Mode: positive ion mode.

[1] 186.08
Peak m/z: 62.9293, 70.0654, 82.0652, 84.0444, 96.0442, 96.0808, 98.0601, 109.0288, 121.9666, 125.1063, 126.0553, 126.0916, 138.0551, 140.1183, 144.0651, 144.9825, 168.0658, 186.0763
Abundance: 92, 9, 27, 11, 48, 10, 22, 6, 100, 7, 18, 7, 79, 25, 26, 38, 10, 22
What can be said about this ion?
By mass alone: 96.0808 C6H10N+, 82.0652 C5H8N+, 70.0654 C4H8N+. Elutes at 635 s.

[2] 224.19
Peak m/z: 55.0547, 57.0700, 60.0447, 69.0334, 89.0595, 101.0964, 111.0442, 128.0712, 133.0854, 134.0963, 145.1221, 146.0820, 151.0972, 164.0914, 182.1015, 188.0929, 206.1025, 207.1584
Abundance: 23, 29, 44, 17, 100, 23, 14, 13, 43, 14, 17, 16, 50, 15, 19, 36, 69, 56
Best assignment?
No annotation. Elutes at 640 s.

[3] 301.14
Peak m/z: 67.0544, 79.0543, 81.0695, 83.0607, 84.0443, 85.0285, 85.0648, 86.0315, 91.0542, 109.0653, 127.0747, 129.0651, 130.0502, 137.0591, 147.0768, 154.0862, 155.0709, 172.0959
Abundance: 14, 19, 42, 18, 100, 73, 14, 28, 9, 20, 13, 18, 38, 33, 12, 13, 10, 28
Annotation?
By mass alone: 154.0862 C8H12NO2+, 147.0768 C5H11N2O3+, 130.0502 C5H8NO3+, 109.0653 C7H9O+, 91.0542 C7H7+, 85.0648 C5H9O+, 85.0285 C4H5O2+, 84.0443 C4H6NO+, 83.0607 C4H7N2+, 81.0695 C6H9+, 79.0543 C6H7+, 67.0544 C5H7+. Elutes at 636 s.

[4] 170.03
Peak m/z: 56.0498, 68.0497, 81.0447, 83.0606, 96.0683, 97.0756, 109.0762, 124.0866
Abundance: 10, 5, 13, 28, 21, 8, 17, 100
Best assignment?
No annotation. Elutes at 637 s.

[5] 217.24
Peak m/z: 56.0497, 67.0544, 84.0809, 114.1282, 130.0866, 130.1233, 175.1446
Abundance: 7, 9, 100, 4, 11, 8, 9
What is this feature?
No annotation. Elutes at 634 s.

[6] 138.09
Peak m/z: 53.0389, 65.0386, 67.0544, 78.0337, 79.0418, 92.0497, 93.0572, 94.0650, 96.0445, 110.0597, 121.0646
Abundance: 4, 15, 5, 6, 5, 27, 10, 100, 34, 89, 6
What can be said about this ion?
By mass alone: 121.0646 C8H9O+, 110.0597 C6H8NO+, 96.0445 C5H6NO+, 94.0650 C6H8N+, 92.0497 C6H6N+, 78.0337 C5H4N+, 65.0386 C5H5+. Elutes at 632 s.

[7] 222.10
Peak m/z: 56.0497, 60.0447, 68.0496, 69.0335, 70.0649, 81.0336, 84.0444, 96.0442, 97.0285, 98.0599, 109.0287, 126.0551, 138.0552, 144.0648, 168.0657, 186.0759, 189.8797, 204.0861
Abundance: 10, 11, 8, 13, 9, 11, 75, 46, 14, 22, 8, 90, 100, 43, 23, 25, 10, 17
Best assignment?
By mass alone: 168.0657 C8H10NO3+, 98.0599 C5H8NO+, 84.0444 C4H6NO+, 70.0649 C4H8N+, 69.0335 C4H5O+, 68.0496 C4H6N+, 60.0447 C2H6NO+, 56.0497 C3H6N+. Elutes at 633 s.

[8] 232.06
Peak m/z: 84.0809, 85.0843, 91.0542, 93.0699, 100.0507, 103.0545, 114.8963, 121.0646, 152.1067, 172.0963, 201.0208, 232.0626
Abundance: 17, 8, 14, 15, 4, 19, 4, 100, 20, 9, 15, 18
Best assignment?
By mass alone: 121.0646 C8H9O+, 103.0545 C8H7+, 93.0699 C7H9+, 91.0542 C7H7+. Elutes at 637 s.

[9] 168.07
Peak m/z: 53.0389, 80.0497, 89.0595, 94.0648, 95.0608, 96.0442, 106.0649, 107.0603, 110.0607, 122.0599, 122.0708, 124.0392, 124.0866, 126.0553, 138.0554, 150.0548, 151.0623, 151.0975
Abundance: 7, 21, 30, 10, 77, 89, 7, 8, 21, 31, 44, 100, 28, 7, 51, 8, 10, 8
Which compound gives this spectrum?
By mass alone: 107.0603 C6H7N2+, 106.0649 C7H8N+, 95.0608 C5H7N2+, 94.0648 C6H8N+, 89.0595 C4H9O2+. Elutes at 638 s.

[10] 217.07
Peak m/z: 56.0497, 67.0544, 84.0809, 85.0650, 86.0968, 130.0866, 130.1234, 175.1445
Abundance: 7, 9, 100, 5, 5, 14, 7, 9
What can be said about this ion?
By mass alone: 85.0650 C5H9O+, 67.0544 C5H7+, 56.0497 C3H6N+. Elutes at 635 s.

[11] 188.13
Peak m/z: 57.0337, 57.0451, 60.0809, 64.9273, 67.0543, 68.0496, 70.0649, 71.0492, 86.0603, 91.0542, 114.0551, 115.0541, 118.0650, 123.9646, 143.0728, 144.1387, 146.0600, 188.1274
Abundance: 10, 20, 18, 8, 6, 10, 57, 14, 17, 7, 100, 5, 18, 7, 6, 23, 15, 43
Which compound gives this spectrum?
By mass alone: 144.1387 C8H18NO+, 118.0650 C8H8N+, 115.0541 C9H7+, 114.0551 C5H8NO2+, 86.0603 C4H8NO+, 71.0492 C4H7O+, 68.0496 C4H6N+, 67.0543 C5H7+, 60.0809 C3H10N+, 57.0337 C3H5O+. Elutes at 633 s.

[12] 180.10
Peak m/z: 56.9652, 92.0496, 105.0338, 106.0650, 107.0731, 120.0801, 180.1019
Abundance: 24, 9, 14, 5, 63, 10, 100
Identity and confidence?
By mass alone: 106.0650 C7H8N+. Elutes at 641 s.

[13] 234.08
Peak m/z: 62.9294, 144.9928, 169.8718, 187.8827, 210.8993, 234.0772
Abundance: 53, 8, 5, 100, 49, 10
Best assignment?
Reads as inorganic or metal-containing ion. Confidence 0.80. Elutes at 637 s.

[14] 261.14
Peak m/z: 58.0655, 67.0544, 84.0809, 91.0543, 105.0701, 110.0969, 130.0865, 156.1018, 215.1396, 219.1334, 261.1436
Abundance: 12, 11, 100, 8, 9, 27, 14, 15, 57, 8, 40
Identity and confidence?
By mass alone: 130.0865 C6H12NO2+, 110.0969 C7H12N+, 105.0701 C8H9+, 91.0543 C7H7+, 84.0809 C5H10N+, 67.0544 C5H7+, 58.0655 C3H8N+. Elutes at 634 s.

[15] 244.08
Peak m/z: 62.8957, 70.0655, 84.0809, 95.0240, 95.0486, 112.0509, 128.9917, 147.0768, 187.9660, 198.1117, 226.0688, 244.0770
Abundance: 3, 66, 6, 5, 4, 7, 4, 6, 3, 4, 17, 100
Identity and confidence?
By mass alone: 112.0509 C4H6N3O+, 95.0240 C4H3N2O+, 84.0809 C5H10N+, 70.0655 C4H8N+. Elutes at 639 s.

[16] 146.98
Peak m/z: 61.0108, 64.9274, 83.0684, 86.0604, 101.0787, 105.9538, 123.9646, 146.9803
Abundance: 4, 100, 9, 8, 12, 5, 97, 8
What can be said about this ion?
Reads as inorganic or metal-containing ion. Confidence 0.80. Elutes at 640 s.

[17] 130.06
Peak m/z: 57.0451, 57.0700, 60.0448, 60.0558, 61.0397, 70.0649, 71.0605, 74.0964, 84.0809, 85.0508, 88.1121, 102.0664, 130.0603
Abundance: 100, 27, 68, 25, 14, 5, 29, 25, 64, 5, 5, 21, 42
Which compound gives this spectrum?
By mass alone: 102.0664 C3H8N3O+, 71.0605 C3H7N2+, 60.0448 C2H6NO+, 57.0451 C2H5N2+. Elutes at 633 s.

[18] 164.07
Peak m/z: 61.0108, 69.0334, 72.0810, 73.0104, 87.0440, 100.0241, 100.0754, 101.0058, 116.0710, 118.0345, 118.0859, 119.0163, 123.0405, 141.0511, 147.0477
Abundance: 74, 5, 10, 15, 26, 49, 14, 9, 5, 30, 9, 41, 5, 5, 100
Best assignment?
By mass alone: 100.0754 C5H10NO+, 87.0440 C4H7O2+, 72.0810 C4H10N+. Elutes at 639 s.

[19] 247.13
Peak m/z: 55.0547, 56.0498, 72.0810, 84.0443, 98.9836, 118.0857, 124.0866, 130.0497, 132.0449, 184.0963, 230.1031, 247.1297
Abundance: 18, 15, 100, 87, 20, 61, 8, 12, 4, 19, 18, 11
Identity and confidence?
By mass alone: 130.0497 C5H8NO3+, 124.0866 C6H10N3+, 118.0857 C5H12NO2+, 84.0443 C4H6NO+, 72.0810 C4H10N+, 56.0498 C3H6N+, 55.0547 C4H7+. Elutes at 637 s.

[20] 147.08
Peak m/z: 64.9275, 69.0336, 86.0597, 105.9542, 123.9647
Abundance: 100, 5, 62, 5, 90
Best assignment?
Reads as inorganic or metal-containing ion. Confidence 0.80. Elutes at 634 s.

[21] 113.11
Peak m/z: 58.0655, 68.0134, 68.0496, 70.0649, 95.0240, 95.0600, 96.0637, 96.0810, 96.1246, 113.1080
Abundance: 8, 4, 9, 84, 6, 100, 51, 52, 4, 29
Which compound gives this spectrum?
No annotation. Elutes at 635 s.

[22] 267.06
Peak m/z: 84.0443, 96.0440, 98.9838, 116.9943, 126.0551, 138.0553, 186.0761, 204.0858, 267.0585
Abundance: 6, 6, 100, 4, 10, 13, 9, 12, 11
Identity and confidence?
By mass alone: 138.0553 C7H8NO2+, 126.0551 C6H8NO2+, 96.0440 C5H6NO+, 84.0443 C4H6NO+. Elutes at 639 s.

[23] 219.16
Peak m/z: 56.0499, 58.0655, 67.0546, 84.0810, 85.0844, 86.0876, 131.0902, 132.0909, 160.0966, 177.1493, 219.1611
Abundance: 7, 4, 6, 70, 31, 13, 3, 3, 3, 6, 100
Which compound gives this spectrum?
By mass alone: 84.0810 C5H10N+, 58.0655 C3H8N+, 56.0499 C3H6N+. Elutes at 636 s.

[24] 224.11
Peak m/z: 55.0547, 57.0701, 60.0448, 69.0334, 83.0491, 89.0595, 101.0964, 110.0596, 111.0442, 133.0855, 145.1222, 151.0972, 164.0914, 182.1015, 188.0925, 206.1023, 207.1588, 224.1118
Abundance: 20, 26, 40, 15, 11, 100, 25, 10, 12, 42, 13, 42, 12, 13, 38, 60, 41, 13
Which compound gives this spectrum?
By mass alone: 110.0596 C6H8NO+, 83.0491 C5H7O+, 69.0334 C4H5O+, 60.0448 C2H6NO+, 57.0701 C4H9+, 55.0547 C4H7+. Elutes at 640 s.

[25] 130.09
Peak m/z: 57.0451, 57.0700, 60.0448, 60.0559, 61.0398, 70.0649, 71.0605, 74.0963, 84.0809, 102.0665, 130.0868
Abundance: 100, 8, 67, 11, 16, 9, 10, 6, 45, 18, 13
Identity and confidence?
Not annotated. Elutes at 636 s.

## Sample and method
Organism or sample type: Homo sapiens
Acquired on: Q Exactive
Study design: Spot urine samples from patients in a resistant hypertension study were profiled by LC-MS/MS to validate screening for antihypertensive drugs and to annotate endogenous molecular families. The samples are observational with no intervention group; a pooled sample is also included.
This injection: method: pHILIC, Q Exactive, positive mode MS/MS; extract: chloroform/methanol/water (1:3:1); material: urine; smoking: ExSmoker; clinical group: resistant hypertension patients
Title: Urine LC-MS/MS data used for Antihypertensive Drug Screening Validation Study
